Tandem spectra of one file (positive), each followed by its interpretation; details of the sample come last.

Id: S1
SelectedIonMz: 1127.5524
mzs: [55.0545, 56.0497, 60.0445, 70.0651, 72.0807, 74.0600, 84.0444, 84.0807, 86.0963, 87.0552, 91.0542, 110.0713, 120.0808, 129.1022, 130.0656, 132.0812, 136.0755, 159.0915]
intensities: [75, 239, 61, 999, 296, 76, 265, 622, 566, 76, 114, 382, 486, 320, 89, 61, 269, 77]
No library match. No confident formula. By mass alone: 159.0915 C10H11N2+, 132.0812 C9H10N+, 130.0656 C9H8N+, 110.0713 C5H8N3+, 91.0542 C7H7+, 87.0552 C3H7N2O+, 86.0963 C5H12N+, 84.0807 C5H10N+, 84.0444 C4H6NO+, 74.0600 C3H8NO+, 72.0807 C4H10N+, 70.0651 C4H8N+, 60.0445 C2H6NO+, 56.0497 C3H6N+, 55.0545 C4H7+. Elutes at 5.0 min.

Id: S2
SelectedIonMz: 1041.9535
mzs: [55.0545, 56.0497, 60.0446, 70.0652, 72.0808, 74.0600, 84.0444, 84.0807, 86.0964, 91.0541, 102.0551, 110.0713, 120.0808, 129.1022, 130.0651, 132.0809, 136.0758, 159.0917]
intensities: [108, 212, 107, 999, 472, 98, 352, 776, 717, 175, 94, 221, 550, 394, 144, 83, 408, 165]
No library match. No confident formula. By mass alone: 159.0917 C10H11N2+, 132.0809 C9H10N+, 130.0651 C9H8N+, 110.0713 C5H8N3+, 102.0551 C4H8NO2+, 91.0541 C7H7+, 86.0964 C5H12N+, 84.0807 C5H10N+, 84.0444 C4H6NO+, 74.0600 C3H8NO+, 72.0808 C4H10N+, 70.0652 C4H8N+, 60.0446 C2H6NO+, 56.0497 C3H6N+, 55.0545 C4H7+. Elutes at 5.0 min.

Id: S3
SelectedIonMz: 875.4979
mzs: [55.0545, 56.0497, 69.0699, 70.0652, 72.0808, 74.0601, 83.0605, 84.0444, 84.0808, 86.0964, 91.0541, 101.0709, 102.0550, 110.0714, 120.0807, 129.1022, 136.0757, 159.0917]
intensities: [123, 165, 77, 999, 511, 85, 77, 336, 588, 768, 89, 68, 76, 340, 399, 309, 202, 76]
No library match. No confident formula. By mass alone: 159.0917 C10H11N2+, 110.0714 C5H8N3+, 102.0550 C4H8NO2+, 101.0709 C4H9N2O+, 91.0541 C7H7+, 86.0964 C5H12N+, 84.0808 C5H10N+, 84.0444 C4H6NO+, 83.0605 C4H7N2+, 74.0601 C3H8NO+, 72.0808 C4H10N+, 70.0652 C4H8N+, 69.0699 C5H9+, 56.0497 C3H6N+, 55.0545 C4H7+. Elutes at 5.0 min.

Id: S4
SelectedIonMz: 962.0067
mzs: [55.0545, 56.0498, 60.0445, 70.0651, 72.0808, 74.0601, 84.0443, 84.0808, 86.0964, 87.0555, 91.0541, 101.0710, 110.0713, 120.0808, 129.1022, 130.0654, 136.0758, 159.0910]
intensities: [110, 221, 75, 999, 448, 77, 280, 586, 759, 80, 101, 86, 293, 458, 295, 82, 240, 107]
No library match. No confident formula. By mass alone: 159.0910 C10H11N2+, 130.0654 C9H8N+, 110.0713 C5H8N3+, 101.0710 C4H9N2O+, 91.0541 C7H7+, 87.0555 C3H7N2O+, 86.0964 C5H12N+, 84.0808 C5H10N+, 84.0443 C4H6NO+, 74.0601 C3H8NO+, 72.0808 C4H10N+, 70.0651 C4H8N+, 60.0445 C2H6NO+, 56.0498 C3H6N+, 55.0545 C4H7+. Elutes at 5.0 min.

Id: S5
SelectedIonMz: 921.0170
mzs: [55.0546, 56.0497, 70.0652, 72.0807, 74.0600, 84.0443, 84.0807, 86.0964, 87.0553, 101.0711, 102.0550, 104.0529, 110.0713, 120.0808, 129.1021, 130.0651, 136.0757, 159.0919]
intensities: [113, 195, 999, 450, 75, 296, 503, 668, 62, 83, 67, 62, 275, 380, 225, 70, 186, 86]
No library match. No confident formula. By mass alone: 159.0919 C10H11N2+, 130.0651 C9H8N+, 110.0713 C5H8N3+, 102.0550 C4H8NO2+, 101.0711 C4H9N2O+, 87.0553 C3H7N2O+, 86.0964 C5H12N+, 84.0807 C5H10N+, 84.0443 C4H6NO+, 74.0600 C3H8NO+, 72.0807 C4H10N+, 70.0652 C4H8N+, 56.0497 C3H6N+, 55.0546 C4H7+. Elutes at 5.0 min.

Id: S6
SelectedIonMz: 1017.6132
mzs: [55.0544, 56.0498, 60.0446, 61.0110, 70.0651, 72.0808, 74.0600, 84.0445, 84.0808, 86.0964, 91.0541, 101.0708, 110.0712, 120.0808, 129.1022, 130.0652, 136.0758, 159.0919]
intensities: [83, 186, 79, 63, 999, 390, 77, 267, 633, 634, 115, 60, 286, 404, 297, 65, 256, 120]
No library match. No confident formula. By mass alone: 159.0919 C10H11N2+, 130.0652 C9H8N+, 110.0712 C5H8N3+, 101.0708 C4H9N2O+, 91.0541 C7H7+, 86.0964 C5H12N+, 84.0808 C5H10N+, 84.0445 C4H6NO+, 74.0600 C3H8NO+, 72.0808 C4H10N+, 70.0651 C4H8N+, 60.0446 C2H6NO+, 56.0498 C3H6N+, 55.0544 C4H7+. Elutes at 5.0 min.

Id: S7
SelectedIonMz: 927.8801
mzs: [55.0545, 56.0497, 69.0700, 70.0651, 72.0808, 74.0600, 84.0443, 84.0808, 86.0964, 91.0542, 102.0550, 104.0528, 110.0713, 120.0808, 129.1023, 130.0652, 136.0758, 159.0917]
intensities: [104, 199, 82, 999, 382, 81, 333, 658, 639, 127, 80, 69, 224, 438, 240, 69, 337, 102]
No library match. No confident formula. By mass alone: 159.0917 C10H11N2+, 130.0652 C9H8N+, 110.0713 C5H8N3+, 102.0550 C4H8NO2+, 91.0542 C7H7+, 86.0964 C5H12N+, 84.0808 C5H10N+, 84.0443 C4H6NO+, 74.0600 C3H8NO+, 72.0808 C4H10N+, 70.0651 C4H8N+, 69.0700 C5H9+, 56.0497 C3H6N+, 55.0545 C4H7+. Elutes at 5.0 min.

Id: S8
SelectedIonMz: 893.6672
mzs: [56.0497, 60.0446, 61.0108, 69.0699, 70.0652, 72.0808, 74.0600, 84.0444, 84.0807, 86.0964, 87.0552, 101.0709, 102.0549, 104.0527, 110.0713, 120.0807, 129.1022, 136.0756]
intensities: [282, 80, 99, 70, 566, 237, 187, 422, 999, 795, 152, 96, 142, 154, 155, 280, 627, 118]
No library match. No confident formula. By mass alone: 110.0713 C5H8N3+, 102.0549 C4H8NO2+, 101.0709 C4H9N2O+, 87.0552 C3H7N2O+, 86.0964 C5H12N+, 84.0807 C5H10N+, 84.0444 C4H6NO+, 74.0600 C3H8NO+, 72.0808 C4H10N+, 70.0652 C4H8N+, 69.0699 C5H9+, 60.0446 C2H6NO+, 56.0497 C3H6N+. Elutes at 5.0 min.

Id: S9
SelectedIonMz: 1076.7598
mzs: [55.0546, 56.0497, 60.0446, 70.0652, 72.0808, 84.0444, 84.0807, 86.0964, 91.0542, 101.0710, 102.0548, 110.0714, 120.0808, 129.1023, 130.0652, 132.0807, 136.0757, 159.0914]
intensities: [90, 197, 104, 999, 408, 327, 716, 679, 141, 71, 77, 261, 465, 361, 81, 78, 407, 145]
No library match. No confident formula. By mass alone: 159.0914 C10H11N2+, 132.0807 C9H10N+, 130.0652 C9H8N+, 110.0714 C5H8N3+, 102.0548 C4H8NO2+, 101.0710 C4H9N2O+, 91.0542 C7H7+, 86.0964 C5H12N+, 84.0807 C5H10N+, 84.0444 C4H6NO+, 72.0808 C4H10N+, 70.0652 C4H8N+, 60.0446 C2H6NO+, 56.0497 C3H6N+, 55.0546 C4H7+. Elutes at 5.0 min.

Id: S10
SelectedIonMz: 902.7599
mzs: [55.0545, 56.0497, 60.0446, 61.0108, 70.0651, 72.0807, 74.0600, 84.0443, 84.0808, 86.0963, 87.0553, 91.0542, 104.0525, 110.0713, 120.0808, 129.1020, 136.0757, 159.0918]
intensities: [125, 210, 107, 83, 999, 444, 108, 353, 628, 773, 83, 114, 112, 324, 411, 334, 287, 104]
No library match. No confident formula. By mass alone: 159.0918 C10H11N2+, 110.0713 C5H8N3+, 91.0542 C7H7+, 87.0553 C3H7N2O+, 86.0963 C5H12N+, 84.0808 C5H10N+, 84.0443 C4H6NO+, 74.0600 C3H8NO+, 72.0807 C4H10N+, 70.0651 C4H8N+, 60.0446 C2H6NO+, 56.0497 C3H6N+, 55.0545 C4H7+. Elutes at 5.1 min.

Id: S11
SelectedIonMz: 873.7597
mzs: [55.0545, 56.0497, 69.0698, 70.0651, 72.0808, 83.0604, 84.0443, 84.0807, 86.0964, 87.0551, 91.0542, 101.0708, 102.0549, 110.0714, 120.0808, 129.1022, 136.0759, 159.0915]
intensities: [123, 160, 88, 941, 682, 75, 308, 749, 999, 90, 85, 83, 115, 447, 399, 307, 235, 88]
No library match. No confident formula. By mass alone: 159.0915 C10H11N2+, 110.0714 C5H8N3+, 102.0549 C4H8NO2+, 101.0708 C4H9N2O+, 91.0542 C7H7+, 87.0551 C3H7N2O+, 86.0964 C5H12N+, 84.0807 C5H10N+, 84.0443 C4H6NO+, 83.0604 C4H7N2+, 72.0808 C4H10N+, 70.0651 C4H8N+, 69.0698 C5H9+, 56.0497 C3H6N+, 55.0545 C4H7+. Elutes at 5.1 min.

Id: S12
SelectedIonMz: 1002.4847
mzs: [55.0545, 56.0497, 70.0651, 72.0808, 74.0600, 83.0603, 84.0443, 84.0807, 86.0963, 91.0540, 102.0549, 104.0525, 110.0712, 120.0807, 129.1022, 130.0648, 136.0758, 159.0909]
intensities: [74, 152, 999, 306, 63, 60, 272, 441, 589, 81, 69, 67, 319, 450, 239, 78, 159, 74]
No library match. No confident formula. By mass alone: 130.0648 C9H8N+, 110.0712 C5H8N3+, 102.0549 C4H8NO2+, 91.0540 C7H7+, 86.0963 C5H12N+, 84.0807 C5H10N+, 84.0443 C4H6NO+, 83.0603 C4H7N2+, 74.0600 C3H8NO+, 72.0808 C4H10N+, 70.0651 C4H8N+, 56.0497 C3H6N+, 55.0545 C4H7+. Elutes at 5.1 min.

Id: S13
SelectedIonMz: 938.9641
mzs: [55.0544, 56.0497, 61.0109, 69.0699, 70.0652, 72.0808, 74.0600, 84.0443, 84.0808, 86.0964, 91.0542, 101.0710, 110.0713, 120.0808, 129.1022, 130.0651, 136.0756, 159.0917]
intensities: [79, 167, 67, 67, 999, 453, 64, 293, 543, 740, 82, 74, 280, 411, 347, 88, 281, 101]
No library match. No confident formula. By mass alone: 159.0917 C10H11N2+, 130.0651 C9H8N+, 110.0713 C5H8N3+, 101.0710 C4H9N2O+, 91.0542 C7H7+, 86.0964 C5H12N+, 84.0808 C5H10N+, 84.0443 C4H6NO+, 74.0600 C3H8NO+, 72.0808 C4H10N+, 70.0652 C4H8N+, 69.0699 C5H9+, 56.0497 C3H6N+, 55.0544 C4H7+. Elutes at 5.1 min.

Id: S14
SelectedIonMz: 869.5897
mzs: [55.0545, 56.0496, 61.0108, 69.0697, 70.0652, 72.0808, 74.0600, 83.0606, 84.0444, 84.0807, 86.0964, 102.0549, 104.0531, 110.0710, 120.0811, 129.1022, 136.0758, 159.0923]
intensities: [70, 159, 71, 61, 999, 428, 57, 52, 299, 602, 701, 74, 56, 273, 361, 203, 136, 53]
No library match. No confident formula. By mass alone: 159.0923 C10H11N2+, 110.0710 C5H8N3+, 102.0549 C4H8NO2+, 86.0964 C5H12N+, 84.0807 C5H10N+, 84.0444 C4H6NO+, 83.0606 C4H7N2+, 74.0600 C3H8NO+, 72.0808 C4H10N+, 70.0652 C4H8N+, 69.0697 C5H9+, 56.0496 C3H6N+, 55.0545 C4H7+. Elutes at 5.1 min.

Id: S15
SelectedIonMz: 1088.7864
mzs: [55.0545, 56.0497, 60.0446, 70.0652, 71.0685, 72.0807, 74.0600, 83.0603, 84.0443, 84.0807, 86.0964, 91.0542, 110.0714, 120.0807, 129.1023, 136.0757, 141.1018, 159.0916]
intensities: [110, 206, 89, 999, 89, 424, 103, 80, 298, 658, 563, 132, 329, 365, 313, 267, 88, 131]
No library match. No confident formula. By mass alone: 159.0916 C10H11N2+, 110.0714 C5H8N3+, 91.0542 C7H7+, 86.0964 C5H12N+, 84.0807 C5H10N+, 84.0443 C4H6NO+, 83.0603 C4H7N2+, 74.0600 C3H8NO+, 72.0807 C4H10N+, 70.0652 C4H8N+, 60.0446 C2H6NO+, 56.0497 C3H6N+, 55.0545 C4H7+. Elutes at 5.1 min.

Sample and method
Organism or sample type: Mus musculus
Instrument: Q Exactive
Study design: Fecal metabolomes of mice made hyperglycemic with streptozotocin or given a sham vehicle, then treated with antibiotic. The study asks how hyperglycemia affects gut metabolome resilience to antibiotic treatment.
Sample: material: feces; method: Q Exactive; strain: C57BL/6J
Project: Hyperglycemic Gut Antibiotic Resilience
